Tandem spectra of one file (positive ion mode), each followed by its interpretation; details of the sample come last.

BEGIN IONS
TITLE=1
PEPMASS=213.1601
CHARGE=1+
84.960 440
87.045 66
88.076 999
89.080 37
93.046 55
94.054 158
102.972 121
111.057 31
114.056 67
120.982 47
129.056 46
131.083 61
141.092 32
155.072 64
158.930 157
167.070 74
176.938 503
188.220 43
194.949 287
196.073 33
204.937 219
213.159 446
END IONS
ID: C11H21N2O2+; most likely C11H20N2O2 as [M+H]+. No structure assigned. Some main peaks are unassigned, so the spectrum may be mixed. Retention time: 94 s.

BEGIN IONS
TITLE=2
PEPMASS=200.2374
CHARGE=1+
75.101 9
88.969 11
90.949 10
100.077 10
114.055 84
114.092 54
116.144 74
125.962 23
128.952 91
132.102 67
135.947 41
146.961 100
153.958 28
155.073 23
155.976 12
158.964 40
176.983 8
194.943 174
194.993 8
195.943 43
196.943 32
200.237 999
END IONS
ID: Best ion formula, uncertain: C13H30N+. This scan alone may not settle the call. Retention time: 94 s.

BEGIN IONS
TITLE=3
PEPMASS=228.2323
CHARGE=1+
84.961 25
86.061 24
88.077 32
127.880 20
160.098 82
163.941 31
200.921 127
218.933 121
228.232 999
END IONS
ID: Best ion formula, uncertain: C14H30NO+. This scan alone may not settle the call. Retention time: 90 s.

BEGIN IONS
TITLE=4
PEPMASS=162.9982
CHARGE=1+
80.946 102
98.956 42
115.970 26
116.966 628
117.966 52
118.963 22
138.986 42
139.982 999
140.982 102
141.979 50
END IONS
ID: Reads as inorganic or metal-containing ion. Retention time: 85 s.

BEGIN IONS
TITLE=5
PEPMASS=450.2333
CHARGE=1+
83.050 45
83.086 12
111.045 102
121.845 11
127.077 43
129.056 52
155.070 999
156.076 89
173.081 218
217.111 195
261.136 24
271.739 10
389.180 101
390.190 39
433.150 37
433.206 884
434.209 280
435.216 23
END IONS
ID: Likely 1,4,7,14,17,20-hexaoxacyclohexacosane-8,13,21,26-tetrone, O=C1CCCCC(=O)OCCOCCOC(=O)CCCCC(=O)OCCOCCO1 (C20H32O10, [M+NH4]+). Class: Carboxylic acids and derivatives. Retention time: 88 s.
Chance of each structure for C20H32O10 [M+NH4]+: 1,4,7,14,17,20-hexaoxacyclohexacosane-8,13,21,26-tetrone, O=C1CCCCC(=O)OCCOCCOC(=O)CCCCC(=O)OCCOCCO1 74% | not listed 26%
Fragment ions: 433.206 C20H33O10+ | 389.180 C18H29O9+ | 173.081 C8H13O4+ | 155.070 C8H11O3+ | 129.056 C6H9O3+ | 127.077 C7H11O2+ | 111.045 C6H7O2+ | 83.050 C5H7O+

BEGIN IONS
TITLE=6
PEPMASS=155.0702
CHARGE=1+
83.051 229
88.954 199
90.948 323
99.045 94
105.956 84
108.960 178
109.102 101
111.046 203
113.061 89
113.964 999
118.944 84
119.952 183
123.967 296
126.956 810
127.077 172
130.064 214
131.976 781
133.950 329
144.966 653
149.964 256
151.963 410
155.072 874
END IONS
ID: Best ion formula, uncertain: C8H11O3+. Possibly formed in the source. Some main peaks are unassigned, so the spectrum may be mixed. Retention time: 91 s.

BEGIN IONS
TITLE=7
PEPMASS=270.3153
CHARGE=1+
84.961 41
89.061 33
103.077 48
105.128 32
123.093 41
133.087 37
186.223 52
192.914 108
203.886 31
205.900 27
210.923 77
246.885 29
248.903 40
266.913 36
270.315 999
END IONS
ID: Best ion formula, uncertain: C18H40N+. Retention time: 92 s.

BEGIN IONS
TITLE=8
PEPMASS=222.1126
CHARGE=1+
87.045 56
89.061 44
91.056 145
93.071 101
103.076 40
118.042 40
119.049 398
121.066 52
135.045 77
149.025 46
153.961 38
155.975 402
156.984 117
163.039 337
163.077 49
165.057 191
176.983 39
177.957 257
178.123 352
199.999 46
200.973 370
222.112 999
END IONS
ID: The ion is C12H16NO3+. Retention time: 92 s.
Fragment ions: 222.112 C12H16NO3+ (precursor) | 178.123 C11H16NO+ | 163.077 C10H11O2+ | 163.039 C9H7O3+ | 149.025 C8H5O3+ | 135.045 C8H7O2+ | 121.066 C8H9O+ | 119.049 C8H7O+ | 103.076 C5H11O2+ | 93.071 C7H9+ | 91.056 C7H7+ | 87.045 C4H7O2+

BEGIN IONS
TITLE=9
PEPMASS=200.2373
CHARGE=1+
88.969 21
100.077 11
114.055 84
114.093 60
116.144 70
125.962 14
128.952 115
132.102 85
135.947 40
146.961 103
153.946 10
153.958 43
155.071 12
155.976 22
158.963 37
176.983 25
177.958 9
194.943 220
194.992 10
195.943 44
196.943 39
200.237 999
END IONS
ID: Best ion formula, uncertain: C13H30N+. This scan alone may not settle the call. Retention time: 88 s.

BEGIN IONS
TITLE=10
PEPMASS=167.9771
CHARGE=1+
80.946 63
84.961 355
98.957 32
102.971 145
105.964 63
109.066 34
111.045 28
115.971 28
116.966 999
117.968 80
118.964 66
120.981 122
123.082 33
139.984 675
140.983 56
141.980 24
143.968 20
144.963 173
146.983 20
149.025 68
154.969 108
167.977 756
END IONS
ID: Reads as inorganic or metal-containing ion. Retention time: 87 s.

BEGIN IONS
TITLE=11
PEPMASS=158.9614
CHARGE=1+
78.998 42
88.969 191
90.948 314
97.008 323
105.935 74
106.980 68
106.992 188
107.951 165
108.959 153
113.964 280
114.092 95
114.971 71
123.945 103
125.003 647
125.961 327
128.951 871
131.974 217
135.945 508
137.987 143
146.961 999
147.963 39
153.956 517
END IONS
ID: Reads as inorganic or metal-containing ion. Retention time: 93 s.

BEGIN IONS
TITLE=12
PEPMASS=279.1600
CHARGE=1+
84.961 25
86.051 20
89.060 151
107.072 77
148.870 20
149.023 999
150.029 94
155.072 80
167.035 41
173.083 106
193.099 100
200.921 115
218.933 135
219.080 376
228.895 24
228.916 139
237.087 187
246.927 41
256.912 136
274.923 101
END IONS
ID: The ion is C16H23O4+. This scan alone may not settle the call. Some main peaks are unassigned, so the spectrum may be mixed. Retention time: 94 s.

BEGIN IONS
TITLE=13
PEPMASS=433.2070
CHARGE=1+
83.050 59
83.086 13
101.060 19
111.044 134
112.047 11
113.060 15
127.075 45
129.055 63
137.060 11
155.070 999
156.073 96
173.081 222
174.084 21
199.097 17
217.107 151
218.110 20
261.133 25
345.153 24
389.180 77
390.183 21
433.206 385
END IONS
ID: [M+H]+ of C20H32O10; best candidate, uncertain: 1,4,7,14,17,20-hexaoxacyclohexacosane-8,13,21,26-tetrone, O=C1CCCCC(=O)OCCOCCOC(=O)CCCCC(=O)OCCOCCO1. Class: Carboxylic acids and derivatives. Retention time: 95 s.
Chance of each structure for C20H32O10 [M+H]+: 1,4,7,14,17,20-hexaoxacyclohexacosane-8,13,21,26-tetrone, O=C1CCCCC(=O)OCCOCCOC(=O)CCCCC(=O)OCCOCCO1 67% | not listed 33%
Fragment ions: 433.206 C20H33O10+ (precursor) | 389.180 C18H29O9+ | 217.107 C10H17O5+ | 173.081 C8H13O4+ | 155.070 C8H11O3+ | 129.055 C6H9O3+ | 127.075 C7H11O2+ | 111.044 C6H7O2+ | 83.050 C5H7O+

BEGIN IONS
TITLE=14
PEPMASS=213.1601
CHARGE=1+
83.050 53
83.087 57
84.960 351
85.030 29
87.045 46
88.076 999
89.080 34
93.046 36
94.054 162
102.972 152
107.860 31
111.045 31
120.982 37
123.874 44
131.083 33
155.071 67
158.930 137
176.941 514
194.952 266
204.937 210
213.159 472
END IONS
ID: Best ion formula, uncertain: C11H21N2O2+. Retention time: 88 s.

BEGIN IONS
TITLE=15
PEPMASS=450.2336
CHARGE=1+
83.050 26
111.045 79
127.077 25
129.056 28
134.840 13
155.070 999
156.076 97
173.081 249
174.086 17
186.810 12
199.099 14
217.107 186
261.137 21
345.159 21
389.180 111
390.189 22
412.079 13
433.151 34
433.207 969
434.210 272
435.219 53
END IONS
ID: Likely 1,4,7,14,17,20-hexaoxacyclohexacosane-8,13,21,26-tetrone, O=C1CCCCC(=O)OCCOCCOC(=O)CCCCC(=O)OCCOCCO1 (C20H32O10, [M+NH4]+). Class: Carboxylic acids and derivatives. Retention time: 93 s.
Chance of each structure for C20H32O10 [M+NH4]+: 1,4,7,14,17,20-hexaoxacyclohexacosane-8,13,21,26-tetrone, O=C1CCCCC(=O)OCCOCCOC(=O)CCCCC(=O)OCCOCCO1 74% | not listed 26%
Fragment ions: 433.207 C20H33O10+ | 389.180 C18H29O9+ | 217.107 C10H17O5+ | 173.081 C8H13O4+ | 155.070 C8H11O3+ | 111.045 C6H7O2+

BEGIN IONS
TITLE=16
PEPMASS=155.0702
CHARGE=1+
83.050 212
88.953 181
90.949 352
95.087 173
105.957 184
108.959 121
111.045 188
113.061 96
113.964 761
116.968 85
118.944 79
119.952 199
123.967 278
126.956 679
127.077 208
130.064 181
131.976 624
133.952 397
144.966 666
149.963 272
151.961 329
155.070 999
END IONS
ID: The ion is C8H11O3+. Possibly formed in the source. Some main peaks are unassigned, so the spectrum may be mixed. Retention time: 85 s.

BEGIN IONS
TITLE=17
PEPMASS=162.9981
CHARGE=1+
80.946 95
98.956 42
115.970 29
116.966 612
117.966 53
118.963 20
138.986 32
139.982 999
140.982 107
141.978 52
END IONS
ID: Reads as inorganic or metal-containing ion. Retention time: 96 s.

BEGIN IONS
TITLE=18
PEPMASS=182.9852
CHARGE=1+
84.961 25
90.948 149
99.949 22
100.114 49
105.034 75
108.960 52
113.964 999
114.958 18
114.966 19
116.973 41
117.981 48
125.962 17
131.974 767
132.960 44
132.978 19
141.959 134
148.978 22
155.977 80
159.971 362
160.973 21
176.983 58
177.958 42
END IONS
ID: Reads as inorganic or metal-containing ion. Retention time: 91 s.

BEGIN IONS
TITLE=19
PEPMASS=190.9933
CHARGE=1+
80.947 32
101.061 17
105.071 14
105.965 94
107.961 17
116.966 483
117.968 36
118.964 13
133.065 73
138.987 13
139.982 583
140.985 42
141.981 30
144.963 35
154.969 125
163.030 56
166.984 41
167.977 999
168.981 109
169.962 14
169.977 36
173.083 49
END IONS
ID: Reads as inorganic or metal-containing ion. Retention time: 85 s.

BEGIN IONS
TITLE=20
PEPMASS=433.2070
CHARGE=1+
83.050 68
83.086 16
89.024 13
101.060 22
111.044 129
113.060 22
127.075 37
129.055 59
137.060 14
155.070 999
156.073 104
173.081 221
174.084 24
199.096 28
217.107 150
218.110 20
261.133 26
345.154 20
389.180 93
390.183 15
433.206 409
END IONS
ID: [M+H]+ of C20H32O10; best candidate, uncertain: 1,4,7,14,17,20-hexaoxacyclohexacosane-8,13,21,26-tetrone, O=C1CCCCC(=O)OCCOCCOC(=O)CCCCC(=O)OCCOCCO1. Retention time: 89 s.
Chance of each structure for C20H32O10 [M+H]+: 1,4,7,14,17,20-hexaoxacyclohexacosane-8,13,21,26-tetrone, O=C1CCCCC(=O)OCCOCCOC(=O)CCCCC(=O)OCCOCCO1 67% | not listed 33%
Fragment ions: 433.206 C20H33O10+ (precursor) | 389.180 C18H29O9+ | 217.107 C10H17O5+ | 173.081 C8H13O4+ | 155.070 C8H11O3+ | 129.055 C6H9O3+ | 111.044 C6H7O2+ | 83.050 C5H7O+

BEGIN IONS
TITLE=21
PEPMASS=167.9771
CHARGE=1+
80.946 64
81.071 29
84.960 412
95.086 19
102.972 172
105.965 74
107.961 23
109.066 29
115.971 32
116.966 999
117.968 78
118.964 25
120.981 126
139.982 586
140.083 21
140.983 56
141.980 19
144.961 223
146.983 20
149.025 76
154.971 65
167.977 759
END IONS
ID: Reads as inorganic or metal-containing ion. Retention time: 93 s.

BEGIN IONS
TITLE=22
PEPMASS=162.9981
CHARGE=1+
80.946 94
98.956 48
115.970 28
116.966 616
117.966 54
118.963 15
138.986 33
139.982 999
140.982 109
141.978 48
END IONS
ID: Reads as inorganic or metal-containing ion. Retention time: 91 s.

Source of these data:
Sample origin: Homo sapiens
Mass spectrometer: Q Exactive
Study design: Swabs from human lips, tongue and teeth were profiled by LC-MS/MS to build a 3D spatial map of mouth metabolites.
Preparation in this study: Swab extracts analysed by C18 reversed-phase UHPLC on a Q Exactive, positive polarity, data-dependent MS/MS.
Method: C18 RP-UHPLC, Q Exactive, positive mode
Material: mouth swab
Title: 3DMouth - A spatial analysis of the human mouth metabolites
